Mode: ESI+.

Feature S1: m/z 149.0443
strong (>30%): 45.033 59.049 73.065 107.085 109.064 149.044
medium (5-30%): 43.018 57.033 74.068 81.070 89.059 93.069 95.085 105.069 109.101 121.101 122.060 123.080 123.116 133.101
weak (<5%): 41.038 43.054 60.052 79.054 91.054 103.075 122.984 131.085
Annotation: By mass alone: 89.059 C4H9O2+, 73.065 C4H9O+, 59.049 C3H7O+, 57.033 C3H5O+, 45.033 C2H5O+, 43.018 C2H3O+. Formula: undetermined. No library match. Elutes at 2.1 min.

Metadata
Sample origin: Archangium primigenium
MS platform: Orbitrap Fusion
Method: Orbitrap Fusion
Title: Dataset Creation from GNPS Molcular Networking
Keywords: Archangium
